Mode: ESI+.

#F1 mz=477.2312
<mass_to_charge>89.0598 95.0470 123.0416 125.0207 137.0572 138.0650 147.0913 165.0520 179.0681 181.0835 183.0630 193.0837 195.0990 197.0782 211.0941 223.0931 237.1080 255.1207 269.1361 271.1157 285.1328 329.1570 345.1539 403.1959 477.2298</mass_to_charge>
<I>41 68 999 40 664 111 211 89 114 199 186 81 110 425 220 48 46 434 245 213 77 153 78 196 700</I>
<ion>"C4H9O2+" "C4H8NaO+" "C5H8NaO2+" "C4H6NaO3+" "C6H10NaO2+" "" "" "C7H10NaO3+" "C8H12NaO3+" "C8H14NaO3+" "C7H12NaO4+" "C9H14NaO3+" "C9H16NaO3+" "C8H14NaO4+" "C9H16NaO4+" "" "" "C11H20NaO5+" "C12H22NaO5+" "C11H20NaO6+" "" "C14H26NaO7+" "" "C19H31O9+ loss of CH7NaO2" "precursor"</ion>
Result: Tentative composition C20H38NaO11+. (p = 0.56). RT = 228 s

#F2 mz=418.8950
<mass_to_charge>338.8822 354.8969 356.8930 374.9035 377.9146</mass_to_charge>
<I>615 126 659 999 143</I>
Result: Reads as inorganic or metal-containing ion. (p = 0.80). RT = 184 s

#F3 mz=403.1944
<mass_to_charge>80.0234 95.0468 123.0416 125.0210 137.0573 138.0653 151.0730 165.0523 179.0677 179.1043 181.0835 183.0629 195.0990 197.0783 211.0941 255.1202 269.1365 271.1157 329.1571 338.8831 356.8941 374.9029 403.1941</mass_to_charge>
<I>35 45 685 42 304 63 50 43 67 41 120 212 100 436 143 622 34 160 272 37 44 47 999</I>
<ion>"" "C4H8NaO+" "C5H8NaO2+" "C4H6NaO3+" "C6H10NaO2+" "" "C7H12NaO2+" "C7H10NaO3+" "C8H12NaO3+" "C9H16NaO2+" "C8H14NaO3+" "C7H12NaO4+" "C9H16NaO3+" "C8H14NaO4+" "C9H16NaO4+" "C11H20NaO5+" "C12H22NaO5+" "C11H20NaO6+" "C14H26NaO7+ loss of C3H6O2" "" "" "" "precursor"</ion>
Result: Likely formula C17H32O9 ([M+Na]+, ion C17H32NaO9+). (p = 0.77). RT = 210 s

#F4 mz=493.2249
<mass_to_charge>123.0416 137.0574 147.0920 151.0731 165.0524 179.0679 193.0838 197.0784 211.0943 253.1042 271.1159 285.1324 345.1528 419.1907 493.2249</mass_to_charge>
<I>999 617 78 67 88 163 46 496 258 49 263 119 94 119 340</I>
<ion>"C5H8NaO2+" "C6H10NaO2+" "" "C7H12NaO2+" "C7H10NaO3+" "C8H12NaO3+" "C9H14NaO3+" "C8H14NaO4+" "C9H16NaO4+" "C11H18NaO5+" "C11H20NaO6+" "" "C14H26NaO8+" "" "precursor"</ion>
Result: Likely formula C20H38O12 ([M+Na]+, ion C20H38NaO12+). This ion alone may not settle the call. (p = 0.73). RT = 226 s

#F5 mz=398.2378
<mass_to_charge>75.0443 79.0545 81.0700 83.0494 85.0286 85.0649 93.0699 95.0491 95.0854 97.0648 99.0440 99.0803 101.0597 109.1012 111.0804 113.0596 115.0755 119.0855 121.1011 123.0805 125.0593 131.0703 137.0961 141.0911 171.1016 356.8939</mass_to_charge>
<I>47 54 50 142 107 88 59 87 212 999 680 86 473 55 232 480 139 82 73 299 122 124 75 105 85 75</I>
<ion>"C3H7O2+" "C6H7+" "C6H9+" "C5H7O+" "C4H5O2+" "C5H9O+" "C7H9+" "C6H7O+" "C7H11+" "C6H9O+" "C5H7O2+" "C6H11O+" "C5H9O2+" "C8H13+" "C7H11O+" "C6H9O2+" "C6H11O2+" "C9H11+" "C9H13+" "" "C7H9O2+" "C6H11O3+" "C9H13O+" "C8H13O2+" "C9H15O3+" ""</ion>
Result: Likely formula C17H32O9 ([M+NH4]+, ion C17H36NO9+). This ion alone may not settle the call. (p = 0.71). RT = 210 s

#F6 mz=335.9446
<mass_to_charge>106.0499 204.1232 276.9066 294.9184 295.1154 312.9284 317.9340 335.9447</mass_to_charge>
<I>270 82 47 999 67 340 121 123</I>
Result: Reads as inorganic or metal-containing ion. (p = 0.80). RT = 178 s

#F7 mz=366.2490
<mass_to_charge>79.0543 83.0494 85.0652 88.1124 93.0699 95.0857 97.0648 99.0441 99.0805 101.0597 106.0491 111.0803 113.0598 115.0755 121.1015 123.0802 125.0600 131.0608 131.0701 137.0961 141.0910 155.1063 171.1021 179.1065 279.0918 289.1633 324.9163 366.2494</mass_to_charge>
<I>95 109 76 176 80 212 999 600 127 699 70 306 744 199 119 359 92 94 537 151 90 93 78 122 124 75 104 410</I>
<ion>"C6H7+" "C5H7O+" "C5H9O+" "" "C7H9+" "C7H11+" "C6H9O+" "C5H7O2+" "C6H11O+" "C5H9O2+" "" "C7H11O+" "C6H9O2+" "C6H11O2+" "C9H13+" "" "C7H9O2+" "" "C6H11O3+" "C9H13O+" "C8H13O2+" "C9H15O2+" "C9H15O3+" "C11H15O2+" "" "" "" "precursor"</ion>
Result: Likely formula C17H32O7 ([M+NH4]+, ion C17H36NO7+). (p = 0.84). RT = 195 s

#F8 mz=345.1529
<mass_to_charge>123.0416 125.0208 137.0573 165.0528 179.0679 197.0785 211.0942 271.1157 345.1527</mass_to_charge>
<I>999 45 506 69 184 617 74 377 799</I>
<ion>"C5H8NaO2+" "C4H6NaO3+" "C6H10NaO2+" "C7H10NaO3+" "C8H12NaO3+" "C8H14NaO4+" "C9H16NaO4+" "C11H20NaO6+ loss of C3H6O2" "precursor"</ion>
Result: Likely formula C14H26O8 ([M+Na]+, ion C14H26NaO8+). (p = 0.75). RT = 201 s

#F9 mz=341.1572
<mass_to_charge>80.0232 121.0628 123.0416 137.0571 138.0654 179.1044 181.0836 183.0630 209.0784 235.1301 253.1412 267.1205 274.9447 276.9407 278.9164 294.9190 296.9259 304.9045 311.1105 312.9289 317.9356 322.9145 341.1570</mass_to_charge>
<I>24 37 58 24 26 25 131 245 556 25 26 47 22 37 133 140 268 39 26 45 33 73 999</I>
<ion>"" "C6H10NaO+" "C5H8NaO2+" "C6H10NaO2+" "" "C9H16NaO2+" "C8H14NaO3+" "C7H12NaO4+" "C9H14NaO4+" "C12H20NaO3+" "C12H22NaO4+ loss of C3H4O3" "C12H20NaO5+ loss of C3H6O2" "" "" "" "" "" "" "C13H20NaO7+ loss of C2H6" "" "" "" "precursor"</ion>
Result: Tentative composition C15H26NaO7+. (p = 0.51). RT = 188 s

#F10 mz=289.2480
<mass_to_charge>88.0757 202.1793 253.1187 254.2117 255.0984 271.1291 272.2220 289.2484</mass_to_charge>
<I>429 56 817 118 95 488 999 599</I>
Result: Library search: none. Formula: undetermined. Losses from the precursor: NH3 to 272.2220, H2O + NH3 to 254.2117. Small ions: 88.0757 C4H10NO+. RT = 166 s

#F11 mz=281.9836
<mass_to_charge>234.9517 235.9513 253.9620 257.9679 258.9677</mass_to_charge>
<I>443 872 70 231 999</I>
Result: Reads as inorganic or metal-containing ion. (p = 0.80). RT = 225 s

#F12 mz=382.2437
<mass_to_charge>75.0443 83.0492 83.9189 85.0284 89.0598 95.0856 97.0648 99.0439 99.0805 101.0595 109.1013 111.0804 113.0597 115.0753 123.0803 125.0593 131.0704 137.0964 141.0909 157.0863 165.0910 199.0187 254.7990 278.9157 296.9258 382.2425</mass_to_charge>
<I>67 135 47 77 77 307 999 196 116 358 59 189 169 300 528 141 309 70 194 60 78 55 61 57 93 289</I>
<ion>"C3H7O2+" "C5H7O+" "" "C4H5O2+" "C4H9O2+" "C7H11+" "C6H9O+" "C5H7O2+" "C6H11O+" "C5H9O2+" "C8H13+" "C7H11O+" "C6H9O2+" "C6H11O2+" "" "C7H9O2+" "C6H11O3+" "C9H13O+" "C8H13O2+" "C8H13O3+" "C10H13O2+" "" "" "" "" "precursor"</ion>
Result: Likely formula C17H32O8 ([M+NH4]+, ion C17H36NO8+). (p = 0.77). RT = 200 s

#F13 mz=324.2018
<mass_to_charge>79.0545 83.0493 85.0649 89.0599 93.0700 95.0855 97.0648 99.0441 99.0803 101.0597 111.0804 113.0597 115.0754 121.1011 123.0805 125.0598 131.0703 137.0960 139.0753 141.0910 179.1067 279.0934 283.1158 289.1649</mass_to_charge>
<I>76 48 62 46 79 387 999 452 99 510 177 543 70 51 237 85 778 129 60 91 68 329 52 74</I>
<ion>"C6H7+" "C5H7O+" "C5H9O+" "C4H9O2+" "C7H9+" "C7H11+" "C6H9O+" "C5H7O2+" "C6H11O+" "C5H9O2+" "C7H11O+" "C6H9O2+" "C6H11O2+" "C9H13+" "" "C7H9O2+" "C6H11O3+" "C9H13O+" "C8H11O2+" "C8H13O2+" "C11H15O2+" "" "" "C14H25O6+ loss of H2O + NH3"</ion>
Result: Likely formula C14H26O7 ([M+NH4]+, ion C14H30NO7+). (p = 0.89). RT = 192 s

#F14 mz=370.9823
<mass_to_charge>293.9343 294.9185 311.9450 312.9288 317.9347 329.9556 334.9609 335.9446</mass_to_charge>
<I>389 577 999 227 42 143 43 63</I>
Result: Reads as inorganic or metal-containing ion. (p = 0.80). RT = 211 s

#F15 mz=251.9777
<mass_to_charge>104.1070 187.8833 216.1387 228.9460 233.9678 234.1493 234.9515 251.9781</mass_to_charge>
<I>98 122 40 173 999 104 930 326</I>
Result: Reads as inorganic or metal-containing ion. (p = 0.80). RT = 225 s

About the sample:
Acquired on: Q Exactive
Run type: blank
Method: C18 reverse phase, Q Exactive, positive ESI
Dataset: Lab ETNP 2017 and 2018
Tags: DOM, marine metabolomes
